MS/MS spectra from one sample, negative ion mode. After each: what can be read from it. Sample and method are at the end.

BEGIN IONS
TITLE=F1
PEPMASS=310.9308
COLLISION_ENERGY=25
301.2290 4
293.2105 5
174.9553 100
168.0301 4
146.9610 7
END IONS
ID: Likely inorganic or metal-containing ion. The spectrum may be mixed. RT = 22.1 min

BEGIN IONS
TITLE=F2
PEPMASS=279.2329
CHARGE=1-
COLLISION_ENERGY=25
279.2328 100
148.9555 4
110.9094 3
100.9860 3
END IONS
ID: Tentative composition C18H31O2-. Possibly formed in the source. RT = 22.0 min

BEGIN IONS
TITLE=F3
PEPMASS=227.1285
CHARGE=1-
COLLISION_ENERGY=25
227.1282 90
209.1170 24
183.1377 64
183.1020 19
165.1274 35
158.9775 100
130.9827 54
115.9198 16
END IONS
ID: Mass differences fit CO2 to 183.1377. The spectrum may be mixed. RT = 22.0 min

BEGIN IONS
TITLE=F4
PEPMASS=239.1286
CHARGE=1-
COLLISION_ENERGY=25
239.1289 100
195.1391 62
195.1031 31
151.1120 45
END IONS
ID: C13H19O4-; most likely C13H20O4 as [M-H]-. No structure assigned. The spectrum may be mixed. RT = 22.0 min

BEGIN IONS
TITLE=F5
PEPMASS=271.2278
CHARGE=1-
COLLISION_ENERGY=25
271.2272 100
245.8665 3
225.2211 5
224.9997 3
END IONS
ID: Ion formula C16H31O3-; adduct and structure open. RT = 22.1 min

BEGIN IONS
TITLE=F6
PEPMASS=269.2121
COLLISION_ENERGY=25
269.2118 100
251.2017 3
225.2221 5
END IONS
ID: Tentative composition C16H29O3-. A better scan would help confirm this. RT = 22.1 min

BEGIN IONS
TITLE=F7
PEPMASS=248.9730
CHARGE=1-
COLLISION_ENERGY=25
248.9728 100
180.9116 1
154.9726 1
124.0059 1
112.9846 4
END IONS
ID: Likely inorganic or metal-containing ion. RT = 22.0 min

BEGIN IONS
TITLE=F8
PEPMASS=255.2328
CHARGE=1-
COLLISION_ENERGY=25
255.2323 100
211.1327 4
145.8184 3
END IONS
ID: Tentative composition C16H31O2-. A better scan would help confirm this. RT = 22.0 min

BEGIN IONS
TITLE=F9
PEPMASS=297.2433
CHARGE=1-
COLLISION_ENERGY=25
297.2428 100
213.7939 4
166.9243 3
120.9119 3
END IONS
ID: Tentative composition C18H33O3-. RT = 22.0 min

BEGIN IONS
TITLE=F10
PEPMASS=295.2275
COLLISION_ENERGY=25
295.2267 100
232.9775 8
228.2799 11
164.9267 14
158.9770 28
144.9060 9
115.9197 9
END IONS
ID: Tentative composition C18H31O3-. Another ion of the same compound would help confirm this. The spectrum may be mixed. RT = 22.1 min

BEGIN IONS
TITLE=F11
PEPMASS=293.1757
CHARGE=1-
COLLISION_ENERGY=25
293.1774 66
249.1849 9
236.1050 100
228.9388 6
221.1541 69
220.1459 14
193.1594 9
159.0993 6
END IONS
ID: Ranked ion formulas (unconfirmed): C17H25O4- 0.88. RT = 22.1 min

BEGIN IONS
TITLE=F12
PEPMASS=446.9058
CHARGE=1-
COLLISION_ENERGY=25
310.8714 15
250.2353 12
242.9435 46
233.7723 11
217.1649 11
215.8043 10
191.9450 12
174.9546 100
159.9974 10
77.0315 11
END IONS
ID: Likely inorganic or metal-containing ion. RT = 22.0 min

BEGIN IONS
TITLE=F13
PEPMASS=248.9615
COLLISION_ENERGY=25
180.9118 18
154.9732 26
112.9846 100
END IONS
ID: Likely inorganic or metal-containing ion. The spectrum may be mixed. RT = 22.1 min

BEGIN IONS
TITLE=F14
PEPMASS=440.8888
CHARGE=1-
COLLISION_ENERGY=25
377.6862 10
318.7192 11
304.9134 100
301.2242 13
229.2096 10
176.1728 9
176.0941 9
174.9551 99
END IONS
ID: Likely inorganic or metal-containing ion. A better scan would help confirm this. RT = 22.1 min

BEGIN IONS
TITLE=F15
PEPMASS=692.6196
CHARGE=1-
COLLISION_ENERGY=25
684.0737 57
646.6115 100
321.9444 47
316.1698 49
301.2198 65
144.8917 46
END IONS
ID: Tentative composition C43H82NO5-. RT = 22.0 min

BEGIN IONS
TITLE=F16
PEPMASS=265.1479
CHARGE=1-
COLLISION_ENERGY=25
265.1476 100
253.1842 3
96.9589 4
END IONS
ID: Likely inorganic or metal-containing ion. A better scan would help confirm this. RT = 22.1 min

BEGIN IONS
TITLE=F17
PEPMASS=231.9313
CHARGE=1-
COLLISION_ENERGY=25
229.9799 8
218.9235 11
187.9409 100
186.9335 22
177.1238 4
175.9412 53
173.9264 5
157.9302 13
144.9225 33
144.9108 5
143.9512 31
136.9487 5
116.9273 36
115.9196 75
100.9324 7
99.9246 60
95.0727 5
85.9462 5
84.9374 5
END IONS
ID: Likely inorganic or metal-containing ion. RT = 22.1 min

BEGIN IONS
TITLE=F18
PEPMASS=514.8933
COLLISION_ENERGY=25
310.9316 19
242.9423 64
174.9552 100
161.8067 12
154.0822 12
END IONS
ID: Likely inorganic or metal-containing ion. RT = 22.1 min

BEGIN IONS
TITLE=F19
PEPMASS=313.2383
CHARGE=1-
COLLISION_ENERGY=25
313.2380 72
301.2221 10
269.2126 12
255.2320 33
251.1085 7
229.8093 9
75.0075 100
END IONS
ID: C18H33O4-; most likely C18H34O4 as [M-H]-. No structure assigned. RT = 22.0 min

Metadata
Sample origin: Mus musculus
Mass spectrometer: Thermo Q Exactive Plus Orbitrap
Genotype: wild type
Treatment: 24 h fasting, no NAC
Method: negative mode, reversed phase C18
Material: liver
Sample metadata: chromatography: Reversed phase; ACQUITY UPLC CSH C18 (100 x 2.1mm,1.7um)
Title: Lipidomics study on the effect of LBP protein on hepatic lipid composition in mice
